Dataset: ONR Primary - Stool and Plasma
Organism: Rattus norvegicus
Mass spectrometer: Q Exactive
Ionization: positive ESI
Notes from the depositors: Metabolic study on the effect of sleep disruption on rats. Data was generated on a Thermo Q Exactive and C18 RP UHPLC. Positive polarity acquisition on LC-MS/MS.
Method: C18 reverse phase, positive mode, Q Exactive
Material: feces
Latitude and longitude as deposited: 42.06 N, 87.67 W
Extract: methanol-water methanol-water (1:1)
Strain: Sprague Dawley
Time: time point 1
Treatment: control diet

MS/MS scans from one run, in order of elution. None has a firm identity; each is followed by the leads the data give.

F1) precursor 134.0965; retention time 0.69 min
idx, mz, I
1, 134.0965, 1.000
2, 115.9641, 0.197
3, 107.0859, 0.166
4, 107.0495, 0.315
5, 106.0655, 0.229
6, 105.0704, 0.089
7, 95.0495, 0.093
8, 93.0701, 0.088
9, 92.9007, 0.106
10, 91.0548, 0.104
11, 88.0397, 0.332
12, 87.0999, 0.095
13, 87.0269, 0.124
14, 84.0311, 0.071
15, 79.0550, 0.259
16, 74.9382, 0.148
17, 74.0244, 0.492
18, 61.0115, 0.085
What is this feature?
Tentative composition C9H12N+. This ion alone may not settle the call.

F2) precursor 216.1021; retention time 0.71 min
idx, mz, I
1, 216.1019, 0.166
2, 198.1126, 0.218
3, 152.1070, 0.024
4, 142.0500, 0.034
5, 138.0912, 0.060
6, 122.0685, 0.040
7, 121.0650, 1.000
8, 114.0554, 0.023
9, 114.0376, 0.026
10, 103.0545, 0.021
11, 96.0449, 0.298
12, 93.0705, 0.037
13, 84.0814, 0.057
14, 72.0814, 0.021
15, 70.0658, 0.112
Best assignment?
Tentative composition C13H14NO2+. (p = 0.88).
Annotated peaks: 216.1019 C13H14NO2+ (precursor); 121.0650 C8H9O+ loss of C5H5NO; 96.0449 C5H6NO+; 84.0814 C5H10N+; 70.0658 C4H8N+

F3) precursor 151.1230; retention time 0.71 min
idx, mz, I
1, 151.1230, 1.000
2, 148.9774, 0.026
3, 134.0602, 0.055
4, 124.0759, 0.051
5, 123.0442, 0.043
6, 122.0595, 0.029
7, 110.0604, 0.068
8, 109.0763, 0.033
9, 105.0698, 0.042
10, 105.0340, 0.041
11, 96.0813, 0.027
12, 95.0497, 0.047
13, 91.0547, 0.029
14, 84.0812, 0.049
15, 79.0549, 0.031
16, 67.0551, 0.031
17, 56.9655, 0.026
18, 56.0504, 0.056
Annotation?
Ion formula C9H15N2+; adduct and structure open. This scan alone may not settle the call.

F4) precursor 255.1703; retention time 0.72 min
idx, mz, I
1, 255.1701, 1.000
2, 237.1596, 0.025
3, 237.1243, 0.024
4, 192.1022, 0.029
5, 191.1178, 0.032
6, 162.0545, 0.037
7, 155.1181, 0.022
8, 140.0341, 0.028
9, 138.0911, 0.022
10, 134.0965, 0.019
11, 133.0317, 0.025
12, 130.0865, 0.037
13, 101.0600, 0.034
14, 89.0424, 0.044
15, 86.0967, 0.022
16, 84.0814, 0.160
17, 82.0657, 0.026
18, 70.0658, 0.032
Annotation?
Tentative composition C13H23N2O3+. (p = 0.70).
Annotated peaks: 255.1701 C13H23N2O3+ (precursor); 237.1596 C13H21N2O2+ loss of H2O; 192.1022 C11H14NO2+ loss of C2H9NO; 191.1178 C11H15N2O+ loss of C2H8O2; 155.1181 C8H15N2O+; 140.0341 C6H6NO3+; 138.0911 C8H12NO+; 134.0965 C9H12N+; 130.0865 C6H12NO2+; 101.0600 C5H9O2+; 86.0967 C5H12N+; 84.0814 C5H10N+; 82.0657 C5H8N+; 70.0658 C4H8N+
Structure candidates for C13H22N2O3 [M+H]+, most likely first: 2-amino-6-(3-cyclobut-2-en-1-ylpropanoylamino)hexanoic acid, NC(CCCCNC(=O)CCC1C=CC1)C(=O)O, p=0.07; C#CCCCCC(=O)NC(CCCCN)C(=O)O (in silico), p=0.04; something else, p=0.89

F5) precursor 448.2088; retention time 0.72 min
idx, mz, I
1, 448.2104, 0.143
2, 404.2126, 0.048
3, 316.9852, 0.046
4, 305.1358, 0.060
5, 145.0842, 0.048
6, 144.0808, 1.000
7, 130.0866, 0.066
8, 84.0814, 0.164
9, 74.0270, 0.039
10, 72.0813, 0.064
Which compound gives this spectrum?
Fragments with one fitting formula: 144.0808 C10H10N+, 130.0866 C6H12NO2+, 84.0814 C5H10N+, 72.0813 C4H10N+.

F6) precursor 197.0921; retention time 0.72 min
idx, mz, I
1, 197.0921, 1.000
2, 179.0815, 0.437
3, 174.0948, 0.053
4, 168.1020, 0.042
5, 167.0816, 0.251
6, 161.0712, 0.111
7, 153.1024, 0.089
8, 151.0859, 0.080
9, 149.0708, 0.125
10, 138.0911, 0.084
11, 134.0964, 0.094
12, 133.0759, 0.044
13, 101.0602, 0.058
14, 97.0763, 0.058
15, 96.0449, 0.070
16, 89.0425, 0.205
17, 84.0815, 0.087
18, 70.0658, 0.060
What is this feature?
Tentative composition C9H13N2O3+. (p = 0.80).
Annotated peaks: 197.0921 C9H13N2O3+ (precursor); 179.0815 C9H11N2O2+ loss of H2O; 167.0816 C8H11N2O2+ loss of CH2O; 161.0712 C9H9N2O+ loss of 2 H2O; 153.1024 C8H13N2O+ loss of CO2; 151.0859 C8H11N2O+ loss of CH2O2; 149.0708 C8H9N2O+ loss of CH4O2; 138.0911 C8H12NO+ loss of CHNO2; 133.0759 C8H9N2+ loss of CH2O2 + H2O; 101.0602 C5H9O2+ loss of C4H4N2O; 97.0763 C5H9N2+; 96.0449 C5H6NO+; 84.0815 C5H10N+; 70.0658 C4H8N+

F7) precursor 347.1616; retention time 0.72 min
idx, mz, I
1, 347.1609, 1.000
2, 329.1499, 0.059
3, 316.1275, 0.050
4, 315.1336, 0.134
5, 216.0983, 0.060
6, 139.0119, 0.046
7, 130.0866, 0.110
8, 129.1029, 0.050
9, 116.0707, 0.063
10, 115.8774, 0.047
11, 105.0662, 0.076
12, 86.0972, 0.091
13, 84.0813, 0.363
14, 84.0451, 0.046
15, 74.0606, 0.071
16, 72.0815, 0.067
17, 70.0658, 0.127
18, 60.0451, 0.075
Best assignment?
Fragments with one fitting formula: 130.0866 C6H12NO2+, 129.1029 C6H13N2O+, 116.0707 C5H10NO2+, 105.0662 C3H9N2O2+, 86.0972 C5H12N+, 84.0813 C5H10N+, 84.0451 C4H6NO+, 74.0606 C3H8NO+, 72.0815 C4H10N+, 70.0658 C4H8N+, 60.0451 C2H6NO+.

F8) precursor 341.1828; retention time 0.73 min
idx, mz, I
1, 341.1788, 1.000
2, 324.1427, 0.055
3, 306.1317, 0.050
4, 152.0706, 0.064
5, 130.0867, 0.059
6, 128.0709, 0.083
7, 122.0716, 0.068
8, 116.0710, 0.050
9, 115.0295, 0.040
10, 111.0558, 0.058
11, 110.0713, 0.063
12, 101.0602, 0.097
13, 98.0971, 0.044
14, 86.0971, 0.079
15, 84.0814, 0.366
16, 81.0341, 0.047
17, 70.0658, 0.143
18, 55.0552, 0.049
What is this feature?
Fragments with one fitting formula: 152.0706 C8H10NO2+, 130.0867 C6H12NO2+, 128.0709 C6H10NO2+, 122.0716 C6H8N3+, 116.0710 C5H10NO2+, 111.0558 C5H7N2O+, 110.0713 C5H8N3+, 101.0602 C5H9O2+, 98.0971 C6H12N+, 86.0971 C5H12N+, 84.0814 C5H10N+, 81.0341 C5H5O+, 70.0658 C4H8N+.

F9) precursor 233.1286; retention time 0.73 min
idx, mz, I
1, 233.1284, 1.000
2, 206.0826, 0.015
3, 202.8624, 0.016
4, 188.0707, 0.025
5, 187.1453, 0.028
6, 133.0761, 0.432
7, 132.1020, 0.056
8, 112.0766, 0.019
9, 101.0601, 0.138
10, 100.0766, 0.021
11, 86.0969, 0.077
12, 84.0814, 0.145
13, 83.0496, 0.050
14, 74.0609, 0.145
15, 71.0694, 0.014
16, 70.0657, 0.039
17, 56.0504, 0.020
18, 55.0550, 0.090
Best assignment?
Tentative composition C13H17N2O2+. This scan alone may not settle the call. (p = 0.69).
Annotated peaks: 233.1284 C13H17N2O2+ (precursor); 188.0707 C11H10NO2+ loss of C2H7N; 133.0761 C8H9N2+; 112.0766 C6H10NO+; 101.0601 C5H9O2+; 100.0766 C5H10NO+; 86.0969 C5H12N+; 84.0814 C5H10N+; 83.0496 C5H7O+; 74.0609 C3H8NO+; 70.0657 C4H8N+; 56.0504 C3H6N+; 55.0550 C4H7+

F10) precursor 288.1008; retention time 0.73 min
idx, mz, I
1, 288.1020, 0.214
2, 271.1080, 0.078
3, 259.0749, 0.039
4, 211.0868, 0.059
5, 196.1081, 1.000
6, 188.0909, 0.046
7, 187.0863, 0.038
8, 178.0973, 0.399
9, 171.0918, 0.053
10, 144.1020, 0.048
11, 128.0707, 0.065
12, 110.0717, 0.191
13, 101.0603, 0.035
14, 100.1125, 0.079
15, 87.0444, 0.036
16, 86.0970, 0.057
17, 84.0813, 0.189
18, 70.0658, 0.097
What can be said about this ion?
Tentative formulas, best first: C11H18N3O4S+ (score 0.63, explains 82%). If right, neutral C11H17N3O4S, [M+H]+. Assuming C11H18N3O4S+: fragment formulas: 196.1081 C9H14N3O2+, 178.0973 C9H12N3O+, 144.1020 C7H14NO2+, 128.0707 C6H10NO2+, 110.0717 C5H8N3+, 100.1125 C6H14N+, 86.0970 C5H12N+, 84.0813 C5H10N+, 70.0658 C4H8N+.

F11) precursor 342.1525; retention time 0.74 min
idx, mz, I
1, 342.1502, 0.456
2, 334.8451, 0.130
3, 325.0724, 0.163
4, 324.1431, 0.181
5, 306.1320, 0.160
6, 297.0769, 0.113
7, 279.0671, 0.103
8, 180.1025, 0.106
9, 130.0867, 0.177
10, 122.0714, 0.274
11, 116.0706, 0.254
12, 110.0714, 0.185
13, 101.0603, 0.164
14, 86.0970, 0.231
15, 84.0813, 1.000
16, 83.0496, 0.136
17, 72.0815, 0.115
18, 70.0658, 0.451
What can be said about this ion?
Neutral losses: H2O to 324.1431, 2 H2O to 306.1320. Fragments with one fitting formula: 130.0867 C6H12NO2+, 122.0714 C6H8N3+, 116.0706 C5H10NO2+, 110.0714 C5H8N3+, 101.0603 C5H9O2+, 86.0970 C5H12N+, 84.0813 C5H10N+, 83.0496 C5H7O+, 72.0815 C4H10N+, 70.0658 C4H8N+. Tentative formulas, best first: C12H20N7O5+ (score 0.19, explains 73%).

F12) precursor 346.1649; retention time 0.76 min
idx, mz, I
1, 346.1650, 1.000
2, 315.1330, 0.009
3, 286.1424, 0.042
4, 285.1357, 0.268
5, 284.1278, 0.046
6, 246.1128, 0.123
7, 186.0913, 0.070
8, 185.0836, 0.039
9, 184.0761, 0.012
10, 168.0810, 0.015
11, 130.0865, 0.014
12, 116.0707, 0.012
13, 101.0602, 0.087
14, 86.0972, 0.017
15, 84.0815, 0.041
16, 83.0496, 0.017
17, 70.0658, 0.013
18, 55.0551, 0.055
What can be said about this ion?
Tentative formulas, best first: C19H24NO5+ (score 0.82, explains 78%). Assuming C19H24NO5+: peaks explained: 284.1278 C17H18NO3+, 246.1128 C14H16NO3+, 186.0913 C12H12NO+, 184.0761 C12H10NO+, 168.0810 C12H10N+, 130.0865 C6H12NO2+, 116.0707 C5H10NO2+, 101.0602 C5H9O2+, 86.0972 C5H12N+, 84.0815 C5H10N+, 83.0496 C5H7O+, 70.0658 C4H8N+, 55.0551 C4H7+.

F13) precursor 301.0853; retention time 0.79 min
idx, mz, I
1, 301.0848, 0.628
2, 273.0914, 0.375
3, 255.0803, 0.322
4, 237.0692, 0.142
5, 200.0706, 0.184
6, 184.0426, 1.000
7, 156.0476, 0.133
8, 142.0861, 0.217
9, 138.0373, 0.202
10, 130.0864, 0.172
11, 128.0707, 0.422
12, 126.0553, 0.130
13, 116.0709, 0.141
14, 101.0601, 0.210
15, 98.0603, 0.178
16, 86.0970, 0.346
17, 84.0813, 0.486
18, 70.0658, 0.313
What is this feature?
Ion C12H17N2O5S+, likely [M+H]+ of C12H16N2O5S; structure open. (p = 0.73).
Annotated peaks: 301.0848 C12H17N2O5S+ (precursor); 273.0914 C11H17N2O4S+ loss of CO; 255.0803 C11H15N2O3S+ loss of CH2O2; 237.0692 C11H13N2O2S+ loss of CH2O2 + H2O; 200.0706 C12H10NO2+; 184.0426 C8H10NO2S+; 156.0476 C7H10NOS+; 142.0861 C7H12NO2+; 138.0373 C7H8NS+; 130.0864 C6H12NO2+; 128.0707 C6H10NO2+; 126.0553 C6H8NO2+; 116.0709 C5H10NO2+; 101.0601 C5H9O2+; 98.0603 C5H8NO+; 86.0970 C5H12N+; 84.0813 C5H10N+; 70.0658 C4H8N+

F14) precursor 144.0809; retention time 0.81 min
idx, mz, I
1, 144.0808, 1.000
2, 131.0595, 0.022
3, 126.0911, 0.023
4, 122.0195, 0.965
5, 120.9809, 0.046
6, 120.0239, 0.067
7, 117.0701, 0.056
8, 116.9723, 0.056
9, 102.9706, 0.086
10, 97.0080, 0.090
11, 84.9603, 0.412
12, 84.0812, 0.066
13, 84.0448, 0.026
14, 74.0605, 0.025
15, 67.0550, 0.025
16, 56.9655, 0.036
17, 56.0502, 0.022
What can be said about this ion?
Tentative composition C10H10N+. Possibly formed in the source. Much of the strong signal is not assigned to this ion.

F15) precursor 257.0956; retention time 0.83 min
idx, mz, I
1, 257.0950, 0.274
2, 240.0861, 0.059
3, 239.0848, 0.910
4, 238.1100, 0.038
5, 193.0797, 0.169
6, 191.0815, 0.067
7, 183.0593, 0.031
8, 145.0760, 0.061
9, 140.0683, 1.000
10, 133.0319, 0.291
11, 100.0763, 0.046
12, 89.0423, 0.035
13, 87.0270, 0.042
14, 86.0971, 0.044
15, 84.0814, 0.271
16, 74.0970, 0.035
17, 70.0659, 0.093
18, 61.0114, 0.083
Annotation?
Neutral losses: H2O to 239.0848, CH2O2 + H2O to 193.0797. Fragments with one fitting formula: 84.0814 C5H10N+, 70.0659 C4H8N+.

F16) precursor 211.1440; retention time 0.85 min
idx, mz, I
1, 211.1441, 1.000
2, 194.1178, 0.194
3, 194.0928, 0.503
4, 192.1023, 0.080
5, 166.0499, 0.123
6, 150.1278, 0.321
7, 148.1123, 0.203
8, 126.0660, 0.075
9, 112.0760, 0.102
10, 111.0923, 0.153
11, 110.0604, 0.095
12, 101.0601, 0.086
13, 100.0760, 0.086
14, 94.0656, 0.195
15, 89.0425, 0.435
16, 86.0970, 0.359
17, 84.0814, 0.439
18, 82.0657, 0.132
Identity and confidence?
Ion formula C11H19N2O2+; adduct and structure open. (p = 0.98).
Annotated peaks: 211.1441 C11H19N2O2+ (precursor); 194.1178 C11H16NO2+ loss of NH3; 150.1278 C10H16N+ loss of CH3NO2; 148.1123 C10H14N+ loss of CH5NO2; 112.0760 C6H10NO+ loss of C5H9NO; 111.0923 C6H11N2+; 110.0604 C6H8NO+; 101.0601 C5H9O2+; 100.0760 C5H10NO+; 94.0656 C6H8N+; 86.0970 C5H12N+; 84.0814 C5H10N+; 82.0657 C5H8N+

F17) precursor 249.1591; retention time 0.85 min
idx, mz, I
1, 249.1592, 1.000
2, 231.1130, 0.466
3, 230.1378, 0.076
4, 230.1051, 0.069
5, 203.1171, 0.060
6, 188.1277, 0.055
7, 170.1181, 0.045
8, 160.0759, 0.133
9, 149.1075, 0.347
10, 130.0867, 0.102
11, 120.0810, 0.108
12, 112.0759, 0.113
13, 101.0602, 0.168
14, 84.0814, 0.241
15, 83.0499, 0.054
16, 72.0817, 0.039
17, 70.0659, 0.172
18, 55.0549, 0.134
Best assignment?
Neutral losses: C2H6O to 203.1171. Fragments with one fitting formula: 170.1181 C9H16NO2+, 149.1075 C9H13N2+, 130.0867 C6H12NO2+, 120.0810 C8H10N+, 112.0759 C6H10NO+, 101.0602 C5H9O2+, 84.0814 C5H10N+, 83.0499 C5H7O+, 70.0659 C4H8N+, 55.0549 C4H7+.

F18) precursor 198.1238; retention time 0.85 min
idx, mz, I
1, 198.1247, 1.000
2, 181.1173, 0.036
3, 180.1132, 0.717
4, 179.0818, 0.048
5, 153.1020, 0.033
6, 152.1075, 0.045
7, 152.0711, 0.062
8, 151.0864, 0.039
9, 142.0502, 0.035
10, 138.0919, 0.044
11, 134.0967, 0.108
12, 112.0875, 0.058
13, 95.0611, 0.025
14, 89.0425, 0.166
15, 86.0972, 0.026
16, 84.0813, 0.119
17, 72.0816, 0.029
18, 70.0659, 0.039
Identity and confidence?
Ion C9H16N3O2+, likely [M+H]+ of C9H15N3O2; structure open. (p = 0.79).
Annotated peaks: 198.1247 C9H16N3O2+ (precursor); 180.1132 C9H14N3O+ loss of H2O; 153.1020 C8H13N2O+ loss of CH3NO; 152.0711 C8H10NO2+ loss of CH6N2; 151.0864 C8H11N2O+ loss of CH5NO; 138.0919 C8H12NO+ loss of CH4N2O; 112.0875 C5H10N3+ loss of C4H6O2; 84.0813 C5H10N+; 72.0816 C4H10N+; 70.0659 C4H8N+
Structure candidates for C9H15N3O2 [M+H]+, most likely first: O=C(O)CCCNCCc1cnc[nH]1 (in silico), p=0.19; something else, p=0.81

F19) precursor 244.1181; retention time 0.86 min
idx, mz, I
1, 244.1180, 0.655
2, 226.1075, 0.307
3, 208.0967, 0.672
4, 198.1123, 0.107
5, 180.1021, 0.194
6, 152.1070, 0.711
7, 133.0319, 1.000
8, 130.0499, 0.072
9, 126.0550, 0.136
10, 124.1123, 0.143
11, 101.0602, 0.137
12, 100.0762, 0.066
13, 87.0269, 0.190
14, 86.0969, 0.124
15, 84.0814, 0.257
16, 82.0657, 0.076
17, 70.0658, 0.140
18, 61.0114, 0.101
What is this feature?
Tentative composition C11H18NO5+. This ion alone may not settle the call. (p = 0.88).
Annotated peaks: 244.1180 C11H18NO5+ (precursor); 226.1075 C11H16NO4+ loss of H2O; 208.0967 C11H14NO3+ loss of 2 H2O; 198.1123 C10H16NO3+ loss of CH2O2; 180.1021 C10H14NO2+ loss of CH2O2 + H2O; 152.1070 C9H14NO+ loss of C2H4O4; 130.0499 C5H8NO3+; 126.0550 C6H8NO2+; 124.1123 C8H14N+; 101.0602 C5H9O2+; 100.0762 C5H10NO+; 86.0969 C5H12N+; 84.0814 C5H10N+; 82.0657 C5H8N+; 70.0658 C4H8N+

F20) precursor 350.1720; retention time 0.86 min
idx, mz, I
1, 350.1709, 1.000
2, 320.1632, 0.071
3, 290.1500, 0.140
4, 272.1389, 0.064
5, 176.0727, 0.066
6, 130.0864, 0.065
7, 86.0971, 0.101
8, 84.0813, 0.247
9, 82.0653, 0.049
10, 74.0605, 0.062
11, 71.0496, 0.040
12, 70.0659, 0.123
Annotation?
Neutral losses: CH2O to 320.1632. Fragments with one fitting formula: 130.0864 C6H12NO2+, 86.0971 C5H12N+, 84.0813 C5H10N+, 82.0653 C5H8N+, 74.0605 C3H8NO+, 71.0496 C4H7O+, 70.0659 C4H8N+.

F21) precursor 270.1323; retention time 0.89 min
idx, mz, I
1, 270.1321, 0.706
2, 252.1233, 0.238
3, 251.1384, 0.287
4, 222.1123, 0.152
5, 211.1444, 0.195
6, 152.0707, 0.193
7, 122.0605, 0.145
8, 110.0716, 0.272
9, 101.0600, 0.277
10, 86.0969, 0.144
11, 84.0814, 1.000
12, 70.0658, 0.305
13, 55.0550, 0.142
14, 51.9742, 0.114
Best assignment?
Neutral losses: H2O to 252.1233. Tentative formulas, best first: C13H20NO5+ (score 0.82, explains 71%). If right, neutral C13H19NO5, [M+H]+. Assuming C13H20NO5+: fragments: 252.1233 C13H18NO4+, 222.1123 C12H16NO3+, 152.0707 C8H10NO2+, 122.0605 C7H8NO+, 101.0600 C5H9O2+, 86.0969 C5H12N+, 84.0814 C5H10N+, 70.0658 C4H8N+, 55.0550 C4H7+.

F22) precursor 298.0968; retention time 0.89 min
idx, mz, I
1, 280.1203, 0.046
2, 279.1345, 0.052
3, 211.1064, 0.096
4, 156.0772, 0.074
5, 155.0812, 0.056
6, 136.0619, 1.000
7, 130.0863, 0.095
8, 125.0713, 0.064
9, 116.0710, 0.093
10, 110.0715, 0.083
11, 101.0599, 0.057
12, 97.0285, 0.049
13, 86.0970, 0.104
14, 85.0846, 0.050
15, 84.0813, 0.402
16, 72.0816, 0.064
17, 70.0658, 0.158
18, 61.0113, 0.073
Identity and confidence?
[M+H]+ of C11H15N5O3S, probably 5'-methylthioadenosine, CSCC1OC(n2cnc3c(N)ncnc32)C(O)C1O. Likely class: 5'-deoxyribonucleosides. (p = 0.83).
Annotated peaks: 156.0772 C6H10N3O2+; 155.0812 C7H11N2O2+; 136.0619 C5H6N5+ protonated adenine; 130.0863 C6H12NO2+; 125.0713 C6H9N2O+; 116.0710 C5H10NO2+; 110.0715 C5H8N3+; 101.0599 C5H9O2+; 97.0285 C5H5O2+; 86.0970 C5H12N+; 84.0813 C5H10N+; 72.0816 C4H10N+; 70.0658 C4H8N+; 61.0113 C2H5S+
Structure candidates for C11H15N5O3S [M+H]+, most likely first: 5'-methylthioadenosine, CSCC1OC(n2cnc3c(N)ncnc32)C(O)C1O, p=0.83; something else, p=0.17

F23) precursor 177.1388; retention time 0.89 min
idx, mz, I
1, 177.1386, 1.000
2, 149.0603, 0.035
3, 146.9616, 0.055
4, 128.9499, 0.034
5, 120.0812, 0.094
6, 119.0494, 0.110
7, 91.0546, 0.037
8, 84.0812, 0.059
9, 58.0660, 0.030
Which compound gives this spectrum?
Tentative composition C11H17N2+. This ion alone may not settle the call.

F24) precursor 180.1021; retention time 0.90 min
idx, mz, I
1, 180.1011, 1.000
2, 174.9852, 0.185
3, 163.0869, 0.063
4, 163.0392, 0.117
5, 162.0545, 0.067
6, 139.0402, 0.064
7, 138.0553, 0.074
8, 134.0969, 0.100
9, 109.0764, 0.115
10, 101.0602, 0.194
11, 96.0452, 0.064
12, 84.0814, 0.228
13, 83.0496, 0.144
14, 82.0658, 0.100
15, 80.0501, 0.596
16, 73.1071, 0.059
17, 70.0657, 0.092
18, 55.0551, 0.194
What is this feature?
Tentative composition C10H14NO2+. (p = 0.90).
Annotated peaks: 180.1011 C10H14NO2+ (precursor); 138.0553 C7H8NO2+ loss of C3H6; 134.0969 C9H12N+ loss of CH2O2; 101.0602 C5H9O2+ loss of C5H5N; 96.0452 C5H6NO+ loss of C5H8O; 84.0814 C5H10N+ loss of C5H4O2; 83.0496 C5H7O+ loss of C5H7NO; 82.0658 C5H8N+ loss of C5H6O2; 80.0501 C5H6N+; 70.0657 C4H8N+; 55.0551 C4H7+
Structure candidates for C10H14NO2 [M]+, most likely first: carboxybutylpyridinium, O=C(O)CCCC[n+]1ccccc1, p=0.09; 4-pyridin-1-ium-1-ylpentanoic acid, CC(CCC(=O)O)[n+]1ccccc1, p=0.06; something else, p=0.85

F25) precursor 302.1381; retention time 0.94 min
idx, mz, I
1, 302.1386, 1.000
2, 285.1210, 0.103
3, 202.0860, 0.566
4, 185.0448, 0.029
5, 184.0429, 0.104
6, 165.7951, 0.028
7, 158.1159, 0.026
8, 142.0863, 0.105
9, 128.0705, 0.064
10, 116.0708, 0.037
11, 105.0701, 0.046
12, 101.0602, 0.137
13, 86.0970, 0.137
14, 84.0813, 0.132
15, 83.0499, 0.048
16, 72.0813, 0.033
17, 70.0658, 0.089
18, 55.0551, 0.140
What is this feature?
Tentative composition C17H20NO4+. The call may need more than this one scan. (p = 0.80).
Annotated peaks: 302.1386 C17H20NO4+ (precursor); 202.0860 C12H12NO2+; 142.0863 C7H12NO2+; 128.0705 C6H10NO2+; 116.0708 C5H10NO2+; 105.0701 C8H9+; 101.0602 C5H9O2+; 86.0970 C5H12N+; 84.0813 C5H10N+; 83.0499 C5H7O+; 72.0813 C4H10N+; 70.0658 C4H8N+; 55.0551 C4H7+
Structure candidates for C17H19NO4 [M+H]+, most likely first: CC(=O)C(=Cc1ccc2c(c1)OCO2)C(=O)N1CCCCC1 (in silico), p=0.11; something else, p=0.89
